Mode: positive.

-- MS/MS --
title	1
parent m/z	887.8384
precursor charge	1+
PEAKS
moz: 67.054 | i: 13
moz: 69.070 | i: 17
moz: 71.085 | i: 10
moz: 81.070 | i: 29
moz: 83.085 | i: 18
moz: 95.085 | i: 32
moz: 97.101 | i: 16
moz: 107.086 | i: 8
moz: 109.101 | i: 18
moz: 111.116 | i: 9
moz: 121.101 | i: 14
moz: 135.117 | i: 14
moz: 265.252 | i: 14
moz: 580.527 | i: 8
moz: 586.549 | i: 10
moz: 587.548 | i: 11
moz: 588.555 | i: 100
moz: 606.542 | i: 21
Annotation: Small ions: 135.117 C10H15+, 121.101 C9H13+, 109.101 C8H13+, 97.101 C7H13+, 95.085 C7H11+, 83.085 C6H11+, 81.070 C6H9+, 69.070 C5H9+. tR 24.1 min.

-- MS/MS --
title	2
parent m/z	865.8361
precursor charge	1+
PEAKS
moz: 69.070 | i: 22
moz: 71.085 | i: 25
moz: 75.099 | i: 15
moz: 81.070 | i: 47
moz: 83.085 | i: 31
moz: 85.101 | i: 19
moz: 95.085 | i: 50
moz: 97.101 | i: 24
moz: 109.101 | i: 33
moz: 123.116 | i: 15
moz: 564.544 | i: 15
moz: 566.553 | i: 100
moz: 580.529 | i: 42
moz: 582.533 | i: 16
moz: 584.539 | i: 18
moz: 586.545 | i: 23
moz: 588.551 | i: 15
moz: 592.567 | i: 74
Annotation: Small ions: 109.101 C8H13+, 97.101 C7H13+, 95.085 C7H11+, 85.101 C6H13+, 83.085 C6H11+, 81.070 C6H9+, 71.085 C5H11+, 69.070 C5H9+. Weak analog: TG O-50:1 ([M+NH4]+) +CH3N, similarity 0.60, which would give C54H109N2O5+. tR 24.2 min.

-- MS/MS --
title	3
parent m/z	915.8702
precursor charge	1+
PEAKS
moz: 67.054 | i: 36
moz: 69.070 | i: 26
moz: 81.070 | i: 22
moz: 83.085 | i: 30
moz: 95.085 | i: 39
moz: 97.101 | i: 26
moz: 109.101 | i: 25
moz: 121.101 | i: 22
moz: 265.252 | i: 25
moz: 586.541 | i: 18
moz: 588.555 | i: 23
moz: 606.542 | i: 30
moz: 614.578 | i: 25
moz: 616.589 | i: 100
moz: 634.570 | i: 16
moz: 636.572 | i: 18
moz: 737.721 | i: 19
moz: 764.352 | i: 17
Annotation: Small ions: 121.101 C9H13+, 109.101 C8H13+, 97.101 C7H13+, 95.085 C7H11+, 83.085 C6H11+, 81.070 C6H9+, 69.070 C5H9+, 67.054 C5H7+. tR 24.8 min.

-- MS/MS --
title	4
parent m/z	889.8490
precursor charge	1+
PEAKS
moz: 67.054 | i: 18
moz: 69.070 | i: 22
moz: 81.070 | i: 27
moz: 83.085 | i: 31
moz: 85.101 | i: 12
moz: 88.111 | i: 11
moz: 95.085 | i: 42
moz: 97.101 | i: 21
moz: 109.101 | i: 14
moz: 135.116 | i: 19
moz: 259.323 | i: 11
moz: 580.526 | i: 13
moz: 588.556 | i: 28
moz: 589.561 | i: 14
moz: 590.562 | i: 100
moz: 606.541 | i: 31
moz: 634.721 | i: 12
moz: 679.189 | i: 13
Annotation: Small ions: 135.116 C10H15+, 109.101 C8H13+, 97.101 C7H13+, 95.085 C7H11+, 83.085 C6H11+, 81.070 C6H9+, 69.070 C5H9+, 67.054 C5H7+. tR 24.2 min.

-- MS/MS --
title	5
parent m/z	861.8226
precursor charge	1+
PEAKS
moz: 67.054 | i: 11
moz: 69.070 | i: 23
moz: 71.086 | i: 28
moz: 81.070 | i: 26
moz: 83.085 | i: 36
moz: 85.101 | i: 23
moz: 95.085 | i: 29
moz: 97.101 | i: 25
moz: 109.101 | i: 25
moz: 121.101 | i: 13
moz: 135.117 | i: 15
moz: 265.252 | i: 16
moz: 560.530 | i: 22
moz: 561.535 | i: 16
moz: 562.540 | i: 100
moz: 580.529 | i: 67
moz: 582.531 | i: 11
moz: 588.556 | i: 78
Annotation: Small ions: 109.101 C8H13+, 97.101 C7H13+, 95.085 C7H11+, 85.101 C6H13+, 83.085 C6H11+, 81.070 C6H9+, 71.086 C5H11+, 69.070 C5H9+. tR 24.2 min.

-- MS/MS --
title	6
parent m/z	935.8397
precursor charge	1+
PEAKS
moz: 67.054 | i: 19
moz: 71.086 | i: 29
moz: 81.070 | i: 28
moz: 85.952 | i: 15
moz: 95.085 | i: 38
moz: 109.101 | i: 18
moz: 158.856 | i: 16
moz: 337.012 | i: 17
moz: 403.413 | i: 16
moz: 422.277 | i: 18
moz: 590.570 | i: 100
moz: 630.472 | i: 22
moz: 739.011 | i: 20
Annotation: Small ions: 109.101 C8H13+, 95.085 C7H11+, 81.070 C6H9+, 71.086 C5H11+, 67.054 C5H7+. tR 23.8 min.

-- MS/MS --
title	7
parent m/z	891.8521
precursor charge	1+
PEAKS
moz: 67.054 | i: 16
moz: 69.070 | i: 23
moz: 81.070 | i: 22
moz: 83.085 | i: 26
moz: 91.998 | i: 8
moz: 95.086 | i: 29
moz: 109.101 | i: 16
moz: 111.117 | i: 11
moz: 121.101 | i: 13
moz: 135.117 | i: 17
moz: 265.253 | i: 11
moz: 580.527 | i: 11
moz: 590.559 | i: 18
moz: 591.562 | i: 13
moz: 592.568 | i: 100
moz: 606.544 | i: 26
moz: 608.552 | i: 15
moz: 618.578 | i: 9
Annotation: Small ions: 135.117 C10H15+, 121.101 C9H13+, 109.101 C8H13+, 95.086 C7H11+, 83.085 C6H11+, 81.070 C6H9+, 69.070 C5H9+, 67.054 C5H7+. tR 24.1 min.

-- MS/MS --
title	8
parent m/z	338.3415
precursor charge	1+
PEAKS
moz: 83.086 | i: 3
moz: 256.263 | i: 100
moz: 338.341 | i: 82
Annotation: Ion C22H44NO+, likely [M+H]+ of C22H43NO; structure open. tR 24.7 min.
Structure candidates for C22H43NO [M+H]+, most likely first: N-cyclohexylhexadecanamide, CCCCCCCCCCCCCCCC(=O)NC1CCCCC1, p=11% | other, p=89%

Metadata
Organism or sample type: Homo sapiens
Instrument: Thermo Q Exactive Orbitrap
Sample metadata: material: lung cancer cells; method: reversed phase C30, positive mode; strain: A549; genotype: wild type; time: 24 hours; sample source: A549 cell line
Title: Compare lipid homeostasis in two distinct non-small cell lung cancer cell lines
